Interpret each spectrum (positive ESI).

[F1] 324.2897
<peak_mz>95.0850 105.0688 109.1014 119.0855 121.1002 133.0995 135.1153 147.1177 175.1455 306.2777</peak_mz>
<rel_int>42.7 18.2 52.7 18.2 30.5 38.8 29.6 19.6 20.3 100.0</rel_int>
<label>"C7H11+" "C8H9+" "C8H13+" "C9H11+" "C9H13+" "" "" "" "" "C20H36NO+ (H2O lost)"</label>
Annotation?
Tentatively the lipid NAE 18:2 (C20H37NO2, [M+H]+). (p = 0.53). RT = 614 s

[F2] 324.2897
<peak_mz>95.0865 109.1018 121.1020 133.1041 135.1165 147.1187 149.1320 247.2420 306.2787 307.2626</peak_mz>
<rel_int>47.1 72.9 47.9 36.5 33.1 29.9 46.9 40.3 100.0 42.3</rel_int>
<label>"" "C8H13+" "" "" "C10H15+" "" "C11H17+" "C18H31+ (C2H7NO2 lost)" "C20H36NO+ (H2O lost)" "C20H35O2+ (NH3 lost)"</label>
Best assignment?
Tentatively the lipid NAE 18:2 (C20H37NO2, [M+H]+). (p = 0.52). RT = 615 s

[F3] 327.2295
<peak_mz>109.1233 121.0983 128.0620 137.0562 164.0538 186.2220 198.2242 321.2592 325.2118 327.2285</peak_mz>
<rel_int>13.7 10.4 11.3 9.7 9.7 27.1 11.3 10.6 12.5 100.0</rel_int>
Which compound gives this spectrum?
Best ion formula, uncertain: C20H32NaO2+. A better scan would help confirm this. RT = 630 s

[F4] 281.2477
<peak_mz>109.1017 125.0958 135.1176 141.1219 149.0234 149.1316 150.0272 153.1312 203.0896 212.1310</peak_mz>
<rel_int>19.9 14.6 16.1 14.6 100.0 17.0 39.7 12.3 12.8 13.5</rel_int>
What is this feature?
Best ion formula, uncertain: C18H33O2+. Much of the strong signal is not assigned to this ion. RT = 632 s

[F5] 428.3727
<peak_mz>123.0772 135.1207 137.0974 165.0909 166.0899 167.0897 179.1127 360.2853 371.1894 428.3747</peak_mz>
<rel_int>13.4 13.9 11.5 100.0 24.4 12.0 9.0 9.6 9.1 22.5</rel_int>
<label>"" "" "" "C10H13O2+" "" "" "" "" "" "precursor"</label>
Identity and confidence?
Best ion formula, uncertain: C25H50NO4+. (p = 0.80). RT = 633 s

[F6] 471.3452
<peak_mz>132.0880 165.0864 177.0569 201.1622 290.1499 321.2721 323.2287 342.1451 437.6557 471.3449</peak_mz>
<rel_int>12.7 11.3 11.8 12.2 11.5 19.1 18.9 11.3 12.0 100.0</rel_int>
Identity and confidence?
Best ion formula, uncertain: C30H47O4+. Much of the strong signal is not assigned to this ion. RT = 649 s

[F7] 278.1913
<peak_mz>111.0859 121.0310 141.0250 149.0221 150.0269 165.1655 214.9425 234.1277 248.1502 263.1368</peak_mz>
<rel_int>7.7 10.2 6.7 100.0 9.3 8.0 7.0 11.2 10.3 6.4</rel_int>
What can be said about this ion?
Best ion formula, uncertain: C20H24N+. A better scan would help confirm this. Much of the strong signal is not assigned to this ion. RT = 658 s

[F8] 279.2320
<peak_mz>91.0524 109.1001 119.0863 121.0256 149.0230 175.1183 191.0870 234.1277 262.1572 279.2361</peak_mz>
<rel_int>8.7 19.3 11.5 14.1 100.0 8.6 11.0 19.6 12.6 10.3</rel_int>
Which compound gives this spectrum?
Best ion formula, uncertain: C18H31O2+. Much of the strong signal is not assigned to this ion. RT = 669 s

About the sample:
The study covers: Homo sapiens, Rattus norvegicus
Mass spectrometer: maXis
Preparation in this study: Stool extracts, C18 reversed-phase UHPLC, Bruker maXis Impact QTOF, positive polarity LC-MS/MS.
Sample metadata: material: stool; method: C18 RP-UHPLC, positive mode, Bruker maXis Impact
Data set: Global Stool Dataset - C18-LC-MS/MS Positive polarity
Tags: Stool
